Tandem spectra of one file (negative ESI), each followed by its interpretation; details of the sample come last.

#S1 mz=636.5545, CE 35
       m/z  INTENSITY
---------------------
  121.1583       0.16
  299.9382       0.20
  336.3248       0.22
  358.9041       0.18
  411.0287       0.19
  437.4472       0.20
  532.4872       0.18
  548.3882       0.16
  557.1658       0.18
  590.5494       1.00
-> Precursor loses CH2O2 to 590.5494. Best ion formula, uncertain: C39H74NO5-. Estimated probability 0.75. RT 525 s.

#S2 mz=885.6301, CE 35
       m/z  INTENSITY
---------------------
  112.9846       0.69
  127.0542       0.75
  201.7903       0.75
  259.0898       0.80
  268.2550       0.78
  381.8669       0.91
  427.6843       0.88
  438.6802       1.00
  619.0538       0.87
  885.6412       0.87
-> Best ion formula, uncertain: C46H91N2NaO10P-. This ion alone may not settle the call. Much of the strong signal is not assigned to this ion. RT 525 s.

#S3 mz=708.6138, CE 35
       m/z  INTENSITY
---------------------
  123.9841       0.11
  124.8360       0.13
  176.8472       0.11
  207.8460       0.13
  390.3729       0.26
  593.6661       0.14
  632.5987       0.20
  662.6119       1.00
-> A weak lead: Cer 42:2;O3, C42H81NO4, [M+HCOO]-. Estimated probability 0.68. RT 526 s.

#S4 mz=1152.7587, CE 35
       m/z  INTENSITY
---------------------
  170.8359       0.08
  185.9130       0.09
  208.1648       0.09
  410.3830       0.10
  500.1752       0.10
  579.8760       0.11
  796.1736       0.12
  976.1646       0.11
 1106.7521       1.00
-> Precursor loses CH2O2 to 1106.7521. Ion formula C59H110NO20-; adduct and structure open. A better scan would help confirm this. Estimated probability 0.96. RT 526 s.

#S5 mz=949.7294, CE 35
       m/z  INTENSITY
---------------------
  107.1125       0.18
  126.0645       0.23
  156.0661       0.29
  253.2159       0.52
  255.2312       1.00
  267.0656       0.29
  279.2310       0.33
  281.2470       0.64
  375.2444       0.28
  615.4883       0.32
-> Best ion formula, uncertain: C63H97O6-. Estimated probability 0.57. RT 527 s.

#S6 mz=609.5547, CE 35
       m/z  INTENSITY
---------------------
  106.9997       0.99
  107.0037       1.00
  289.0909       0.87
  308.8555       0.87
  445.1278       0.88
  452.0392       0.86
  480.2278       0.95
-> Best ion formula, uncertain: C37H73N2O4-. A better scan would help confirm this. Much of the strong signal is not assigned to this ion. RT 528 s.

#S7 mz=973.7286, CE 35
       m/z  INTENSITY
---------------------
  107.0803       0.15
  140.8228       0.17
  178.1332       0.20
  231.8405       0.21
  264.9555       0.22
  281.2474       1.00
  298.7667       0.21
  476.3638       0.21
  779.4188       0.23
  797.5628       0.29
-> Ion formula C58H101O11-; adduct and structure open. A better scan would help confirm this. Much of the strong signal is not assigned to this ion. RT 530 s.

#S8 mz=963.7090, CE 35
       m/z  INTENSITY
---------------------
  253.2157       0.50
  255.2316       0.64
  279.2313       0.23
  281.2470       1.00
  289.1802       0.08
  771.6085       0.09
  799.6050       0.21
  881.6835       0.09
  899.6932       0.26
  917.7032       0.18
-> Precursor loses CH2O2 to 917.7032, CH2O2 + H2O to 899.6932. Best ion formula, uncertain: C56H99O12-. Estimated probability 0.58. RT 530 s.

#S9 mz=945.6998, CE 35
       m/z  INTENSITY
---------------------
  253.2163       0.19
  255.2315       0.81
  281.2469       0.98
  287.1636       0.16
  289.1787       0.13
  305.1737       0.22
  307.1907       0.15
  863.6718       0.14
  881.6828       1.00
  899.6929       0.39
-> Precursor loses CH2O2 to 899.6929, CH2O2 + H2O to 881.6828. Best ion formula, uncertain: C56H97O11-. Estimated probability 0.88. RT 530 s.

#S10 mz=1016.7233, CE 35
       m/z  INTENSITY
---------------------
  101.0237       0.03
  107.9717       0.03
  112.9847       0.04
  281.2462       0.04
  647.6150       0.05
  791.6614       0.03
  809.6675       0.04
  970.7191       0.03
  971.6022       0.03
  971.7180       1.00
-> A weak lead: Hex2Cer 42:2;O2, C54H101NO13, [M+HCOO]-. Estimated probability 0.66. RT 530 s.

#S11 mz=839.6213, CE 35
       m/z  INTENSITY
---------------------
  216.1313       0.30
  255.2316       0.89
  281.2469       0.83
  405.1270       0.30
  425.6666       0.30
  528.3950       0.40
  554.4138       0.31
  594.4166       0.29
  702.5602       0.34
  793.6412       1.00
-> Best ion formula, uncertain: C45H89N2NaO8P-. This ion alone may not settle the call. Estimated probability 0.79. RT 531 s.

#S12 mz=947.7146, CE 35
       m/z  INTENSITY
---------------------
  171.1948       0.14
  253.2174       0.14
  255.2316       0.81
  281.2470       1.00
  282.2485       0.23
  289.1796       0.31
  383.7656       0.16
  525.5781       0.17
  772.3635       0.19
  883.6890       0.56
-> Best ion formula, uncertain: C56H99O11-. Estimated probability 0.64. RT 531 s.

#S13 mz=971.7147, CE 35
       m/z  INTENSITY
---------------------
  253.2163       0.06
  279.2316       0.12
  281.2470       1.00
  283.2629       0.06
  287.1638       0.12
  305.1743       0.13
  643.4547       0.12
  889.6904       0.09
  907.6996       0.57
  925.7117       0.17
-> Precursor loses CH2O2 to 925.7117, CH2O2 + H2O to 907.6996. Best ion formula, uncertain: C58H99O11-. Estimated probability 0.82. RT 532 s.

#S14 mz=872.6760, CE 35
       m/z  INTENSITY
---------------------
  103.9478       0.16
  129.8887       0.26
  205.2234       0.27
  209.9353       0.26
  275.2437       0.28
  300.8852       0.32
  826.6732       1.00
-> Precursor loses CH2O2 to 826.6732. Best ion formula, uncertain: C49H94NO11-. A better scan would help confirm this. Estimated probability 0.77. RT 532 s.

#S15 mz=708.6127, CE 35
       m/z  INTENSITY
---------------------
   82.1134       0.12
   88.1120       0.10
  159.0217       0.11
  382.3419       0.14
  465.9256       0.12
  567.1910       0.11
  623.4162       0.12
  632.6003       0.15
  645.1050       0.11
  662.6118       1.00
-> A weak lead: Cer 42:2;O3, C42H81NO4, [M+HCOO]-. Estimated probability 0.69. RT 533 s.

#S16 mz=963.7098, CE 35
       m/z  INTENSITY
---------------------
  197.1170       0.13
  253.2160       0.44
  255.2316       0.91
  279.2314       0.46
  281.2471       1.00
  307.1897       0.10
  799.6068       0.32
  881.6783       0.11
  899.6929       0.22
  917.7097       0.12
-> Precursor loses CH2O2 + H2O to 899.6929. Best ion formula, uncertain: C56H99O12-. Estimated probability 0.58. RT 533 s.

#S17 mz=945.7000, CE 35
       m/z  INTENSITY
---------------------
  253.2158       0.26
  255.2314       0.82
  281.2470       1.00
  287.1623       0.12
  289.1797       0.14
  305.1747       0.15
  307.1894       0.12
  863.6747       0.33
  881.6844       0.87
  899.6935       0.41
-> Precursor loses CH2O2 to 899.6935, CH2O2 + H2O to 881.6844. Best ion formula, uncertain: C56H97O11-. Estimated probability 0.88. RT 533 s.

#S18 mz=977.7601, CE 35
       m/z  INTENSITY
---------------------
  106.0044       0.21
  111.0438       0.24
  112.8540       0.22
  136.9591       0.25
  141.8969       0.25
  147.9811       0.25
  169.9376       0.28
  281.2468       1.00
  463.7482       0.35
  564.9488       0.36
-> Best ion formula, uncertain: C65H101O6-. RT 534 s.

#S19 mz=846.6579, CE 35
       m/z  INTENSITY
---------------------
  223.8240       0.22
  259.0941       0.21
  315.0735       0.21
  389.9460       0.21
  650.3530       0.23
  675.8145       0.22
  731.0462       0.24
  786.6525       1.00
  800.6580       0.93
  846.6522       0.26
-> Probably HexCer 40:0;O3, C46H91NO9, as [M+HCOO]-. A better scan would help confirm this. Estimated probability 0.85. RT 535 s.

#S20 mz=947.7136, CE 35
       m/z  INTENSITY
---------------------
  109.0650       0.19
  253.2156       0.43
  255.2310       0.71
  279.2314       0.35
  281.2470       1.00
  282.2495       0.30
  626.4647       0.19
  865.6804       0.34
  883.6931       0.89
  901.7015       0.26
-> Precursor loses CH2O2 to 901.7015, CH2O2 + H2O to 883.6931. Best ion formula, uncertain: C56H97O11-. The selected precursor is its M+2 isotope peak. Estimated probability 0.75. RT 535 s.

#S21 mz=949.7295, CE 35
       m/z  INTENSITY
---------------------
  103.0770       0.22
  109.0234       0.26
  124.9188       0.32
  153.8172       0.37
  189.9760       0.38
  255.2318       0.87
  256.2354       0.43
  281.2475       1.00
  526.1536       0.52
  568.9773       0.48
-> Best ion formula, uncertain: C63H97O6-. RT 535 s.

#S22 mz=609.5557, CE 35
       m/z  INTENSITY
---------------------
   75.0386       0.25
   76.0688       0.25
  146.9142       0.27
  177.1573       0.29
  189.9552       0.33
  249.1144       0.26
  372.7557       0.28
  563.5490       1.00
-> Precursor loses CH2O2 to 563.5490. Best ion formula, uncertain: C37H73N2O4-. Much of the strong signal is not assigned to this ion. RT 535 s.

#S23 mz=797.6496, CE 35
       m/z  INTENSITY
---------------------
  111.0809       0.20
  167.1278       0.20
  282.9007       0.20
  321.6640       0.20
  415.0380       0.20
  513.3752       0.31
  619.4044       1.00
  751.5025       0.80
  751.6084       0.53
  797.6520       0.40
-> Precursor loses C2H6O to 751.6084. Ion formula C46H90N2O6P-; adduct and structure open. This ion alone may not settle the call. Much of the strong signal is not assigned to this ion. RT 536 s.

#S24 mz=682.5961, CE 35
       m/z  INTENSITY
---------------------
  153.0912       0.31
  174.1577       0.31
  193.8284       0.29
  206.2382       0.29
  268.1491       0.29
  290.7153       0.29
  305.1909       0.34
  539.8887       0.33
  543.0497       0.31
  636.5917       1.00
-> Precursor loses CH2O2 to 636.5917. Best ion formula, uncertain: C41H80NO6-. Much of the strong signal is not assigned to this ion. RT 536 s.

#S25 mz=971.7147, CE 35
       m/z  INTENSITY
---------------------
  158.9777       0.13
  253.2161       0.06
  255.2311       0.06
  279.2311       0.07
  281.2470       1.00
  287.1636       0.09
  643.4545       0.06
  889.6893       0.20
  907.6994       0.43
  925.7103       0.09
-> Precursor loses CH2O2 + H2O to 907.6994. Best ion formula, uncertain: C58H99O11-. Estimated probability 0.82. RT 537 s.

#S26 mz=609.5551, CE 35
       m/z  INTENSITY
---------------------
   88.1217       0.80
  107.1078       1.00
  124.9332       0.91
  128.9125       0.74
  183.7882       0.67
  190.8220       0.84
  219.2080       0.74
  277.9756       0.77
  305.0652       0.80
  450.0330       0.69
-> Best ion formula, uncertain: C37H73N2O4-. A better scan would help confirm this. Much of the strong signal is not assigned to this ion. RT 538 s.

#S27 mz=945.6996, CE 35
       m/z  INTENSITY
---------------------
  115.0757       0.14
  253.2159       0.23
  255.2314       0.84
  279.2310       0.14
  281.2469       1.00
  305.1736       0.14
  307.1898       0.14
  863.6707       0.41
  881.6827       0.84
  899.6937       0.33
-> Precursor loses CH2O2 to 899.6937, CH2O2 + H2O to 881.6827. Best ion formula, uncertain: C56H97O11-. Estimated probability 0.88. RT 538 s.

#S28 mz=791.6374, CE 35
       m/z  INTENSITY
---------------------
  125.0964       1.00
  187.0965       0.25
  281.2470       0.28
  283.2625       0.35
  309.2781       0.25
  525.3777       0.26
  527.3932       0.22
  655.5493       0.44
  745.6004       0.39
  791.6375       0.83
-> Best ion formula, uncertain: C48H87O8-. RT 539 s.

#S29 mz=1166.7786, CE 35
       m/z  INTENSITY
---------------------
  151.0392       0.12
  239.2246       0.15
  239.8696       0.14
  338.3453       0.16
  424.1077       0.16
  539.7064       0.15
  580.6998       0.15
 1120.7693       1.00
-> Precursor loses CH2O2 to 1120.7693. Best ion formula, uncertain: C60H112NO20-. Estimated probability 0.69. RT 539 s.

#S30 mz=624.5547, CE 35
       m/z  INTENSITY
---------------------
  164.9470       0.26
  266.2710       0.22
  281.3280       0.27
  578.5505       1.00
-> Precursor loses CH2O2 to 578.5505. Best ion formula, uncertain: C38H74NO5-. Estimated probability 0.90. RT 540 s.

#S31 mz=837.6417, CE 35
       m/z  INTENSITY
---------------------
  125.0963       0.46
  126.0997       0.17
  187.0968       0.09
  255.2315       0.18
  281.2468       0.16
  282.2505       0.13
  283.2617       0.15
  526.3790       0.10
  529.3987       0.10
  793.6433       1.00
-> Ion formula C49H89O10-; adduct and structure open. This ion alone may not settle the call. RT 541 s.

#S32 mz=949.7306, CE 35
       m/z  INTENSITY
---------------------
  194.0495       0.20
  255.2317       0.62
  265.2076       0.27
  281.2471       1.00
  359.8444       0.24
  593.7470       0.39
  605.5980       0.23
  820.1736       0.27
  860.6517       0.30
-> Best ion formula, uncertain: C63H97O6-. RT 542 s.

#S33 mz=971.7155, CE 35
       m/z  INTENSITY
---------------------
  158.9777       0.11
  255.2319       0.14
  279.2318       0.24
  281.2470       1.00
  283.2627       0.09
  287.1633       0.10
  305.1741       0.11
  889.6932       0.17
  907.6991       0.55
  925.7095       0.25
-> Precursor loses CH2O2 to 925.7095, CH2O2 + H2O to 907.6991. Best ion formula, uncertain: C58H99O11-. Estimated probability 0.82. RT 542 s.

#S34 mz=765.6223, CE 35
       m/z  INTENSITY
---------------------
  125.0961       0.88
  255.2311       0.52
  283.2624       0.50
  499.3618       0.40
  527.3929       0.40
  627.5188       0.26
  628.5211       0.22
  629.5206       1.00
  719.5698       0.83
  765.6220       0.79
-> Best ion formula, uncertain: C46H85O8-. Estimated probability 0.58. RT 542 s.

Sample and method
Sample origin: Homo sapiens
Acquired on: Obitrap ID-X Tribrid
Run details: material: tibial bone; time: 2-10 days (fresh, pre-placement); decomposition stage: Fresh; method: HILIC, negative ESI, metabolomics; clinical group: deceased body donor
Study: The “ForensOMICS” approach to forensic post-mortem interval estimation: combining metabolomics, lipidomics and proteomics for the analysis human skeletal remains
